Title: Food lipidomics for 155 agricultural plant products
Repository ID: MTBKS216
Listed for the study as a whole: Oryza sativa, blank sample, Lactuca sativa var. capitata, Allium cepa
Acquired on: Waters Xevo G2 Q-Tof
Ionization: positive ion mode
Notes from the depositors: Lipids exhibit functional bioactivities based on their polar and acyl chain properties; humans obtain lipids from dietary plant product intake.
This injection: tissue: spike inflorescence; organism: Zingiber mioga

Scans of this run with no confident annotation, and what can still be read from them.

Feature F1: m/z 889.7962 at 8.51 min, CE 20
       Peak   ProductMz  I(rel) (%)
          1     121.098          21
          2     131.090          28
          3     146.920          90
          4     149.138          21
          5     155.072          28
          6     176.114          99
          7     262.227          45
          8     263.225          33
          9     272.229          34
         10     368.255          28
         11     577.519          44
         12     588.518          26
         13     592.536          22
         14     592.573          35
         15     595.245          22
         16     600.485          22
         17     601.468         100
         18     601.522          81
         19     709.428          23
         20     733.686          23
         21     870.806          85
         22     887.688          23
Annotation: Ion formula probably C55H105N2O6+. This ion alone may not settle the call.

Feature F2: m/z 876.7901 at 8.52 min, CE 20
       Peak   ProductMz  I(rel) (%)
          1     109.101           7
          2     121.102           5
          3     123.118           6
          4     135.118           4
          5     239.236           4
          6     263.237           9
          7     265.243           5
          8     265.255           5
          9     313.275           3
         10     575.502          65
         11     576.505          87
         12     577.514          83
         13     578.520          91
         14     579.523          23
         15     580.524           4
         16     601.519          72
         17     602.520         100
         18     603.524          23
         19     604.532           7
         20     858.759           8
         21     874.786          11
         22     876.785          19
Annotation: Ion formula C55H104NO6+; adduct and structure open. What was isolated is the M+2 isotope of that ion.

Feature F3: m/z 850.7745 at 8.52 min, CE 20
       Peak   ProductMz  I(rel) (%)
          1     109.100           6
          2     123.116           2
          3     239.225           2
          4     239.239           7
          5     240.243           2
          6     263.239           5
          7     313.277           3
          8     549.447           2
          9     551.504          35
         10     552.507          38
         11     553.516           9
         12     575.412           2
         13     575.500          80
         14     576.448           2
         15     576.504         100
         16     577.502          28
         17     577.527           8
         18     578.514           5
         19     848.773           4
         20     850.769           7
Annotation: Ion formula C53H102NO6+; adduct and structure open. What was isolated is the M+2 isotope of that ion.

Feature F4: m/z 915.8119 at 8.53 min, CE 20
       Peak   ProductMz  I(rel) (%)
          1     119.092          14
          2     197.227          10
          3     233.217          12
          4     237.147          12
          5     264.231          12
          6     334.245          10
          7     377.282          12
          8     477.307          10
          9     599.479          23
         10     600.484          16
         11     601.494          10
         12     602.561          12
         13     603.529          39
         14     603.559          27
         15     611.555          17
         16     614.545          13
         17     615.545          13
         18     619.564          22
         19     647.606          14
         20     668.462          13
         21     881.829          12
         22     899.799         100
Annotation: Ion formula probably C57H107N2O6+. This ion alone may not settle the call.
Peak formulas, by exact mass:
899.799 C57H105NO6+•
647.606 C41H79N2O3+
615.545 C39H71N2O3+
603.529 C34H71N2O6+
601.494 C37H65N2O4+
600.484 C37H64N2O4+•
377.282 C27H37O+
264.231 C17H30NO+
197.227 C14H29+

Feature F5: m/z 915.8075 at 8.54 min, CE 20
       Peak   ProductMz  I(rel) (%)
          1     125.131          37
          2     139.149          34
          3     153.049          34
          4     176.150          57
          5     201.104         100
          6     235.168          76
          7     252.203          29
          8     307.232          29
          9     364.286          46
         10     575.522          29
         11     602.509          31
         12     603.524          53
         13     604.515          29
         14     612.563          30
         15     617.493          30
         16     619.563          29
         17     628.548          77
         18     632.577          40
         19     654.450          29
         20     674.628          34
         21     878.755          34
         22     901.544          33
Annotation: Ion formula probably C57H107N2O6+. This ion alone may not settle the call.

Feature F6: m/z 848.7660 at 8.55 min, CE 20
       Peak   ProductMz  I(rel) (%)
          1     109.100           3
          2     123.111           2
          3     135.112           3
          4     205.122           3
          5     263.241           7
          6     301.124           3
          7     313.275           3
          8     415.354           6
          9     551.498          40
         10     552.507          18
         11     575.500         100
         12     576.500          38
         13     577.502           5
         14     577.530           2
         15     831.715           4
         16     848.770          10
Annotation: Ion formula C53H102NO6+; adduct and structure open. Likely class: Glycerolipids. A better scan would help confirm this.
Peak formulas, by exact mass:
848.770 C53H102NO6+ (precursor)
576.500 C36H66NO4+
575.500 C37H67O4+

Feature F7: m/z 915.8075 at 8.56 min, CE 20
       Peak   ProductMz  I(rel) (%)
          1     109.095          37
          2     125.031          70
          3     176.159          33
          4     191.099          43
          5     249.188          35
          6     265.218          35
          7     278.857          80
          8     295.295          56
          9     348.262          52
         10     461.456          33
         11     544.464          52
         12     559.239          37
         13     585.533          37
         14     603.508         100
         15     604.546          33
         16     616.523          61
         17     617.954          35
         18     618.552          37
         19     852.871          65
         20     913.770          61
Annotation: Ion formula C57H107N2O6+; adduct and structure open. This ion alone may not settle the call.

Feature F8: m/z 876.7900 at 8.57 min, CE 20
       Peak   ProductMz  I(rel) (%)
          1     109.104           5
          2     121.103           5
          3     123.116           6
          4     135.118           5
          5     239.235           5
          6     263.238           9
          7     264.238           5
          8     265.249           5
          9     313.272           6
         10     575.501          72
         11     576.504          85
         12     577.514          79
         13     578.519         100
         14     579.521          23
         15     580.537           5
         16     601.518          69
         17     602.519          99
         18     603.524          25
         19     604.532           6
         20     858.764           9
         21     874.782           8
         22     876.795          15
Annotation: Ion formula C55H104NO6+; adduct and structure open. What was isolated is the M+2 isotope of that ion.

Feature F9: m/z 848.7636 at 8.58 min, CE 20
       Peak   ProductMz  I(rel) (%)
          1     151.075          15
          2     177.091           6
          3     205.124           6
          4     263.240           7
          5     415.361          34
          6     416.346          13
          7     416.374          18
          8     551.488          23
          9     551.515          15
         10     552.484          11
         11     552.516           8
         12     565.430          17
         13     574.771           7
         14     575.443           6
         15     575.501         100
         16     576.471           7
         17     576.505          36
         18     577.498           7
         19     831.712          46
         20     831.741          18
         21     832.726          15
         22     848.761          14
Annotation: Ion formula probably C53H102NO6+. Likely class: Glycerolipids.
Peak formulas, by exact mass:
848.761 C53H102NO6+ (precursor)
831.741 C53H99O6+ (NH3 lost)
575.501 C37H67O4+
416.374 C24H50NO4+
416.346 C31H44+•
177.091 C11H13O2+
151.075 C9H11O2+

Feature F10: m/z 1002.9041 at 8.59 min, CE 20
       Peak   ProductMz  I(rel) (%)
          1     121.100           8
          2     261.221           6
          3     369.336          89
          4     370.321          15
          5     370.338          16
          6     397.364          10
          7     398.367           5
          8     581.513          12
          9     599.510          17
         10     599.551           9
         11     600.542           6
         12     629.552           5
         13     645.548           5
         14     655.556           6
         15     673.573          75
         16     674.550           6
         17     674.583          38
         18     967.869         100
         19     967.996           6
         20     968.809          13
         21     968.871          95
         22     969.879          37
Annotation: Losses from the precursor: H2O + NH3 to 967.869. Low-mass fragments fit 121.100 C9H13+. No formula scored well. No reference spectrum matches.

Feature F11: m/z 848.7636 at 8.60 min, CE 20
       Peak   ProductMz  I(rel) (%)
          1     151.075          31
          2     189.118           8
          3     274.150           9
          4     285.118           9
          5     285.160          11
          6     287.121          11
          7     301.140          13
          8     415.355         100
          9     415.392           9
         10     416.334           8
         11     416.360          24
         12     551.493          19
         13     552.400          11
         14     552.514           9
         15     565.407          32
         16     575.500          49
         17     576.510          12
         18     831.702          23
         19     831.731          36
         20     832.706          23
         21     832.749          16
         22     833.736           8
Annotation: Ion formula C53H102NO6+; adduct and structure open. A better scan would help confirm this.

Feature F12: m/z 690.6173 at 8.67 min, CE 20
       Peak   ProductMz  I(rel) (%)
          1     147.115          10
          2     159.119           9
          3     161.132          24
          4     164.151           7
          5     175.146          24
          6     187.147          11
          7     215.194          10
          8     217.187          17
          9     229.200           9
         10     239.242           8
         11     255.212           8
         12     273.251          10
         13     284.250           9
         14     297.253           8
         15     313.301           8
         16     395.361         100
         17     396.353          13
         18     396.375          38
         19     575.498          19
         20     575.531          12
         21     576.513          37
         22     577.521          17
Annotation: Ion formula probably C47H80NO2+. Much of the strong signal is not assigned to this ion.

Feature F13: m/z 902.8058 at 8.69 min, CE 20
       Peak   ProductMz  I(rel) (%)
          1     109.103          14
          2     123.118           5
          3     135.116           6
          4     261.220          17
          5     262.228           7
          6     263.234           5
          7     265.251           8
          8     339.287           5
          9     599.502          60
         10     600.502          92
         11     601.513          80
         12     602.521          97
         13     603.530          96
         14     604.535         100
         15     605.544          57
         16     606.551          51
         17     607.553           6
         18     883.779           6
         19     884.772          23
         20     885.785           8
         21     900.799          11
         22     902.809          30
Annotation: Ion formula C57H106NO6+; adduct and structure open. What was isolated is the M+2 isotope of that ion.

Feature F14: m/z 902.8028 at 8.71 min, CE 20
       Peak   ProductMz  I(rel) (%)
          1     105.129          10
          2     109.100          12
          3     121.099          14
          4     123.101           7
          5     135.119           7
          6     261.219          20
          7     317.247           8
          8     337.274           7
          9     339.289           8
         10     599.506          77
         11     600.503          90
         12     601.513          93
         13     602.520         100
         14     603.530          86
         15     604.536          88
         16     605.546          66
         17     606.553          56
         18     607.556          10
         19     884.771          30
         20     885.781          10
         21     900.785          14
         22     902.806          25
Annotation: Ion formula C57H106NO6+; adduct and structure open. What was isolated is the M+2 isotope of that ion.

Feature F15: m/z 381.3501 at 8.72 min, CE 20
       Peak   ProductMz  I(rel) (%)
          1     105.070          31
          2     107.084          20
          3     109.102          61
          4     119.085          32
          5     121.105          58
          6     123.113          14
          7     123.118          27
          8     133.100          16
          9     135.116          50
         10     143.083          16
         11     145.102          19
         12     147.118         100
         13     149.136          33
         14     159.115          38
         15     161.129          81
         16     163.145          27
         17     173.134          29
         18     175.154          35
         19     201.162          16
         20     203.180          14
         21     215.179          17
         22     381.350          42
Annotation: Ion formula probably C28H45+. The call may need more than this one scan.

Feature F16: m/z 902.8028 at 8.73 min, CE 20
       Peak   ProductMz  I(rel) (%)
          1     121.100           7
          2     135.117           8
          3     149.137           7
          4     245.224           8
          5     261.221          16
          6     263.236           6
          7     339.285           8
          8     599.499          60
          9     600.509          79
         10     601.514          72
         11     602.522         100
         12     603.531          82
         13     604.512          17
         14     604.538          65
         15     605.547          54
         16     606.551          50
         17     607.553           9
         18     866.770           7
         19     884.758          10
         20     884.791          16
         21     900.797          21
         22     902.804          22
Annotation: Ion formula C57H106NO6+; adduct and structure open. What was isolated is the M+2 isotope of that ion.

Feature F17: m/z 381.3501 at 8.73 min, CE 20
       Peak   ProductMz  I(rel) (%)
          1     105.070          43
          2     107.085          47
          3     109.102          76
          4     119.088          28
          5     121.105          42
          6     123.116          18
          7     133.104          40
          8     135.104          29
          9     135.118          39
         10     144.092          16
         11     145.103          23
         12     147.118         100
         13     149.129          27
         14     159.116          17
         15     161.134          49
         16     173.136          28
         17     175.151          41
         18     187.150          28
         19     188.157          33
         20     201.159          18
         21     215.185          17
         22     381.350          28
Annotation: Low-mass fragments fit 159.116 C12H15+, 147.118 C11H15+, 109.102 C8H13+, 107.085 C8H11+, 105.070 C8H9+. No formula scored well. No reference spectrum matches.

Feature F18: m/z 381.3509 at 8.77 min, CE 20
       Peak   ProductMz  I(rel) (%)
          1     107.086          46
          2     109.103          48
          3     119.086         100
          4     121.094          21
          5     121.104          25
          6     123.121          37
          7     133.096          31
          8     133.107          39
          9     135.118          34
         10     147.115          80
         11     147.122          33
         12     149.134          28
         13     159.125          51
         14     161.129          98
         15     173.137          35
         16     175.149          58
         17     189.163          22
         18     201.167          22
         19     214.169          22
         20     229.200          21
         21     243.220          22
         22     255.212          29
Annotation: Low-mass fragments fit 135.118 C10H15+, 119.086 C9H11+, 107.086 C8H11+. No formula scored well. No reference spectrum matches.

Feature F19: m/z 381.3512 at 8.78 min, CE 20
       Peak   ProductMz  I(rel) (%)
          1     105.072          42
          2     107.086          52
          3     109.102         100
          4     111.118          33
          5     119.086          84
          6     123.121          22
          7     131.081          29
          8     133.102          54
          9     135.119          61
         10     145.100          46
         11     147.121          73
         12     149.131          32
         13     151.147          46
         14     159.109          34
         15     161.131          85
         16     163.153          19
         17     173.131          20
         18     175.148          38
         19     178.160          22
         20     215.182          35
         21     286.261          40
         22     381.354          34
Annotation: Ion formula probably C28H45+. The call may need more than this one scan. Much of the strong signal is not assigned to this ion.

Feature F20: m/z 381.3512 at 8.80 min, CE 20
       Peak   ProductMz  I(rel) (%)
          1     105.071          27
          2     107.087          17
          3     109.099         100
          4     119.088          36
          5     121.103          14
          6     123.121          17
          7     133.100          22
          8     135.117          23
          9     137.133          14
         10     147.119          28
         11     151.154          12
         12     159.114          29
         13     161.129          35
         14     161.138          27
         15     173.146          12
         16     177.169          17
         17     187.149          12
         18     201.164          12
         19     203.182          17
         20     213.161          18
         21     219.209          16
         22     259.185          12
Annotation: Ion formula probably C28H45+. Much of the strong signal is not assigned to this ion.

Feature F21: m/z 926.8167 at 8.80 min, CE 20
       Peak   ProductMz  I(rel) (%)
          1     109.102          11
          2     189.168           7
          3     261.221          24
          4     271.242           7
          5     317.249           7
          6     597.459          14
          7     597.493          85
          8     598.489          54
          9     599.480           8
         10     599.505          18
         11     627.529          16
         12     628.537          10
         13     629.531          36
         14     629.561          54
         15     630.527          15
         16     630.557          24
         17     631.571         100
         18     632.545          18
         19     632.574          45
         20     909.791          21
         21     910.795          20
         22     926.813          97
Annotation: Ion formula C59H108NO6+; adduct and structure open. A better scan would help confirm this.
Peak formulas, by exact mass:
926.813 C59H108NO6+ (precursor)
910.795 C59H106O6+•
909.791 C59H105O6+ (NH3 lost)
630.557 C41H74O4+•
599.505 C39H67O4+
317.249 C21H33O2+
271.242 C20H31+
261.221 C18H29O+
109.102 C8H13+

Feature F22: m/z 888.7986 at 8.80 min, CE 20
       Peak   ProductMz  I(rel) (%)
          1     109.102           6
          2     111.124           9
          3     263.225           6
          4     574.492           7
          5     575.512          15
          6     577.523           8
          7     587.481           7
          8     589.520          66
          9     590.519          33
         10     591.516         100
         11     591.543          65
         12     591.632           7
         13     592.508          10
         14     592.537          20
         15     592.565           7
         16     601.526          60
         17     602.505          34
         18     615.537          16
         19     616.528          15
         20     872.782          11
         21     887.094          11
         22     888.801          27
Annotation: Ion formula C56H106NO6+; adduct and structure open. A better scan would help confirm this.
